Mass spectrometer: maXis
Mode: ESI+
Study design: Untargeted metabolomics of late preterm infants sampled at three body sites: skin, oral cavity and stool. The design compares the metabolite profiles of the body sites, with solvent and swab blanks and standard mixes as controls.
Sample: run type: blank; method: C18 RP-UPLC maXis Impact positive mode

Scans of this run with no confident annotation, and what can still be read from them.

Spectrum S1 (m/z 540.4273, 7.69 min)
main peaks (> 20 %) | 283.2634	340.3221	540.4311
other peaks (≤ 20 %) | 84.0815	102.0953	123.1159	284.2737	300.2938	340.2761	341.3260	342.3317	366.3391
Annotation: Likely formula C31H57NO6 ([M+H]+, ion C31H58NO6+). Likely class: Fatty Acyls.
Peaks:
  123.1159 = C9H15+
  283.2634 = C18H35O2+
  340.3221 = C21H42NO2+
  366.3391 = C23H44NO2+
  540.4311 = C31H58NO6+ precursor
Chance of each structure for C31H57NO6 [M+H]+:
  23% CCCCCCCCCCCCCCCC(=O)OCCN1C(C)(C)CC(OC(=O)CCC(=O)O)CC1(C)C (in silico)
  77% not listed

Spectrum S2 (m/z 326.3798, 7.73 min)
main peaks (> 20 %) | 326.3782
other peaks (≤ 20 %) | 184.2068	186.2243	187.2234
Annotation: Composition C22H48N+; not identified further. This scan alone may not settle the call.

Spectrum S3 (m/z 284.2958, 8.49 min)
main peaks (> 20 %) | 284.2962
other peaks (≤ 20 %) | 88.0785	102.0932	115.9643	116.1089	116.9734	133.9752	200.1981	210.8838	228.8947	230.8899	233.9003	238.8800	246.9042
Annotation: Reads as inorganic or metal-containing ion.

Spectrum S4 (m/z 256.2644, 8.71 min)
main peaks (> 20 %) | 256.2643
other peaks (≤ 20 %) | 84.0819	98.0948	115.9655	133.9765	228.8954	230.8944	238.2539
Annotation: Composition C16H34NO+; not identified further. This scan alone may not settle the call.

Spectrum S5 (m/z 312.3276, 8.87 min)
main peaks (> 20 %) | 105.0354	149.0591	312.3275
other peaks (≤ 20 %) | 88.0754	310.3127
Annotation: Composition C20H42NO+; not identified further. This scan alone may not settle the call.

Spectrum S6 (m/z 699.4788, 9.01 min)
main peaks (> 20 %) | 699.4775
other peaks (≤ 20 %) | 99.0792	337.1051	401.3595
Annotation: Best ion formula, uncertain: C38H69NO8P+. The selected precursor is its M+1 isotope peak.

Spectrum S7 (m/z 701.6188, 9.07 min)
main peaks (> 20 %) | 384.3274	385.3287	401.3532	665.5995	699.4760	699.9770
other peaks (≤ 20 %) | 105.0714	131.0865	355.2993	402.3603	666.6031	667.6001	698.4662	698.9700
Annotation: Best ion formula, uncertain: C44H81N2O4+.
Peaks:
  105.0714 = C8H9+
  131.0865 = C10H11+
  384.3274 = C26H42NO+
  401.3532 = C26H45N2O+
  402.3603 = C23H48NO4+
  665.5995 = C44H77N2O2+ (loss of 2 H2O)
Chance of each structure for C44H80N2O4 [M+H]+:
  30% CCCCCCC(O)CCCCCCCCCCC(=O)NCc1cccc(CNC(=O)CCCCCCCCCCC(O)CCCCCC)c1
  4% CCCCCCC(O)CCCCCCCCCCC(=O)NCc1ccc(CNC(=O)CCCCCCCCCCC(O)CCCCCC)cc1
  66% not listed

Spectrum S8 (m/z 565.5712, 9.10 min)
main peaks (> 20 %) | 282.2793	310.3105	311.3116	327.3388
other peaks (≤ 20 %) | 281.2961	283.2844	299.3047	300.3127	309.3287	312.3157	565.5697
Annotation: Likely N-[2-(hexadecanoylamino)ethyl]octadecanamide, CCCCCCCCCCCCCCCCCC(=O)NCCNC(=O)CCCCCCCCCCCCCCC or a close isomer (C36H72N2O2, [M+H]+). Likely class: Fatty Acyls.
Peaks:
  281.2961 = C18H37N2+
  282.2793 = C18H36NO+
  299.3047 = C18H39N2O+
  309.3287 = C20H41N2+
  310.3105 = C20H40NO+
  327.3388 = C20H43N2O+
  565.5697 = C36H73N2O2+ precursor
Chance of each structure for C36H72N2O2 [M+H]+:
  73% N-[2-(hexadecanoylamino)ethyl]octadecanamide, CCCCCCCCCCCCCCCCCC(=O)NCCNC(=O)CCCCCCCCCCCCCCC
  27% not listed

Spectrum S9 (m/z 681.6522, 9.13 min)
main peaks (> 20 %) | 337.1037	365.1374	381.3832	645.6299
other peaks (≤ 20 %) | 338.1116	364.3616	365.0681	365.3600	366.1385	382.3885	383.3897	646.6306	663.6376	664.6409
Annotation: Best ion formula, uncertain: C42H85N2O4+.

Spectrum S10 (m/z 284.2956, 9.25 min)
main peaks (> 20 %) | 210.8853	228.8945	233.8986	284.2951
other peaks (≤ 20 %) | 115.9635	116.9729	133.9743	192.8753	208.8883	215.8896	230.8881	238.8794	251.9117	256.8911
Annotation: Reads as inorganic or metal-containing ion.

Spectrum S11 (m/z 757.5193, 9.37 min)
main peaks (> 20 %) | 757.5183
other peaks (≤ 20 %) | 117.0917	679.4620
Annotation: Best ion formula, uncertain: C42H75N2NaO6P+. Another ion of the same compound would help confirm this.
Peaks:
  117.0917 = C6H13O2+
  757.5183 = C42H75N2NaO6P+ precursor

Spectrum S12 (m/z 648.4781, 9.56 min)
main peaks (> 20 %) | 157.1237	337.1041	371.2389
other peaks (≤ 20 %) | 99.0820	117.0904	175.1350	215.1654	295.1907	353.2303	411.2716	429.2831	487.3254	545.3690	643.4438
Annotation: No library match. Tentative formulas, best first: C45H62NO2+ (score 0.26, explains 89%).

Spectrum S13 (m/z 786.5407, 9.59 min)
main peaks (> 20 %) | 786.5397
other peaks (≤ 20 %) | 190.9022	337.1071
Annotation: Best ion formula, uncertain: C44H78NNaO7P+. Another ion of the same compound would help confirm this.

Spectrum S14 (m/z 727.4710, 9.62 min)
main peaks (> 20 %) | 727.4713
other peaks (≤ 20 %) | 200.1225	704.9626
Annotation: Best ion formula, uncertain: C38H73KO8P+. Another ion of the same compound would help confirm this.

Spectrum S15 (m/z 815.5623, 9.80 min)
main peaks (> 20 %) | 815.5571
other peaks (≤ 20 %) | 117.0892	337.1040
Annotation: Best ion formula, uncertain: C46H81NaO8P+. Another ion of the same compound would help confirm this.

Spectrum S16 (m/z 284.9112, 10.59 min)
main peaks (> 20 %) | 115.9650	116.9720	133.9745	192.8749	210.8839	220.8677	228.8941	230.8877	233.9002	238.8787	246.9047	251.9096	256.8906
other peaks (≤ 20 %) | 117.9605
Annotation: Reads as inorganic or metal-containing ion.

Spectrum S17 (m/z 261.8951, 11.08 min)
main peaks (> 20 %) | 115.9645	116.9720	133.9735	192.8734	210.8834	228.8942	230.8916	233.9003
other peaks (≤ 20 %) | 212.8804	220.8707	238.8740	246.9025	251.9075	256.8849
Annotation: Reads as inorganic or metal-containing ion.

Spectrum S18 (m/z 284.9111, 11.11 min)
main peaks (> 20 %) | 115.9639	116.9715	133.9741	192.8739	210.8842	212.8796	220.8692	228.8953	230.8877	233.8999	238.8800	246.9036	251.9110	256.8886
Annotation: Reads as inorganic or metal-containing ion.

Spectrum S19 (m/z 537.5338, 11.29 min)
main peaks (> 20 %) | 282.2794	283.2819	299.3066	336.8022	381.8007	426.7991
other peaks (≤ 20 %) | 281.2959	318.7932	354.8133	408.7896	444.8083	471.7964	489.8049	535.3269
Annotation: [M+H]+ of C34H68N2O2; a weak lead is N-[2-(hexadecanoylamino)ethyl]hexadecanamide, CCCCCCCCCCCCCCCC(=O)NCCNC(=O)CCCCCCCCCCCCCCC or something close to it. Likely class: Fatty Acyls.
Peaks:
  281.2959 = C18H37N2+
  282.2794 = C18H36NO+
  299.3066 = C18H39N2O+
Chance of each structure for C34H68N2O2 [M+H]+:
  65% N-[2-(hexadecanoylamino)ethyl]hexadecanamide, CCCCCCCCCCCCCCCC(=O)NCCNC(=O)CCCCCCCCCCCCCCC
  35% not listed

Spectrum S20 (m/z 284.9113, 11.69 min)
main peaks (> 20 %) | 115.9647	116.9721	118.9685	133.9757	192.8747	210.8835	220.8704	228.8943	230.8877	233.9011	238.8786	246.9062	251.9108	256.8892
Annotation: Reads as inorganic or metal-containing ion.

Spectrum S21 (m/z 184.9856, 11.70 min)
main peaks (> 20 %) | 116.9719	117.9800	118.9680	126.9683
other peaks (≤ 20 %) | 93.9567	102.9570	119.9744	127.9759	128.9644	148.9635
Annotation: Reads as inorganic or metal-containing ion.

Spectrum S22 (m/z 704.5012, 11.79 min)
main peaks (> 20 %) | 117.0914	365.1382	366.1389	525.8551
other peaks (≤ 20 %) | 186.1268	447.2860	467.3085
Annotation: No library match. Tentative formulas, best first: C41H71NO6P+ (score 0.13, explains 87%).

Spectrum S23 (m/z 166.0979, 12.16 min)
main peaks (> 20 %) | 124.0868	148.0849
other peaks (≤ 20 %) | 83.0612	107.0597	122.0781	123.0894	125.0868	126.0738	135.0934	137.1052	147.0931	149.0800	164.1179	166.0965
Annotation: Likely formula C8H11N3O ([M+H]+, ion C8H12N3O+). This scan alone may not settle the call.
Peaks:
  83.0612 = C4H7N2+ (loss of C4H5NO)
  107.0597 = C6H7N2+ (loss of C2H5NO)
  124.0868 = C6H10N3+ (loss of C2H2O)
  166.0965 = C8H12N3O+ precursor
Chance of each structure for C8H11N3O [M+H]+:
  8% N-(2,5-dimethylpyrimidin-4-yl)acetamide, CC(=O)Nc1nc(C)ncc1C (in silico)
  4% CC(=O)Nc1cnc(C)nc1C (in silico)
  3% CC(=O)Nc1nc(C)cnc1C (in silico)
  85% not listed

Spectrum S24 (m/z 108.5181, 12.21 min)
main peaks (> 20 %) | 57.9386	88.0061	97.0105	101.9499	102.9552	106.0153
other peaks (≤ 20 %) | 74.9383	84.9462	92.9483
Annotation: Reads as inorganic or metal-containing ion. This scan alone may not settle the call.

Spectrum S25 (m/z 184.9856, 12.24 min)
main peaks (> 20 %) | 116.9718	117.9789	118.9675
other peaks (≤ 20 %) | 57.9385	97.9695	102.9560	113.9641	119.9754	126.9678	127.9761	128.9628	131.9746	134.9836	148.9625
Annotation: Reads as inorganic or metal-containing ion.

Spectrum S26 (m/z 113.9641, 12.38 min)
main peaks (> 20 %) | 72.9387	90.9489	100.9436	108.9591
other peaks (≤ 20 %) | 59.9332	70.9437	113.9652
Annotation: Reads as inorganic or metal-containing ion.

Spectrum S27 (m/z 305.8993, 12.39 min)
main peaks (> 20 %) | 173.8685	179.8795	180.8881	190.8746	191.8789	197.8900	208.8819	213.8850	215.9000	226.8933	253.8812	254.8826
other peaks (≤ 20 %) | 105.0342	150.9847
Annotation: Reads as inorganic or metal-containing ion.

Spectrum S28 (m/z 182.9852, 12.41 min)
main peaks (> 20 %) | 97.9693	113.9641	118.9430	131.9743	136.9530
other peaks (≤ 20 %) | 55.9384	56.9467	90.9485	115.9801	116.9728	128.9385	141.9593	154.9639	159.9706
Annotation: Reads as inorganic or metal-containing ion.

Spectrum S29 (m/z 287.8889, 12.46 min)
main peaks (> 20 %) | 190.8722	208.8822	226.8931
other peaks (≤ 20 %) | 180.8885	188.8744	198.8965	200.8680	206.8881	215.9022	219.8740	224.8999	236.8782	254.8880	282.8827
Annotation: Reads as inorganic or metal-containing ion.

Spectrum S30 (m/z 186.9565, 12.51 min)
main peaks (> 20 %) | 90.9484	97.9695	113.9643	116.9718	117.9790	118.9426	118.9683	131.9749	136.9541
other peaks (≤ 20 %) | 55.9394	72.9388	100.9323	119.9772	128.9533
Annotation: Reads as inorganic or metal-containing ion.
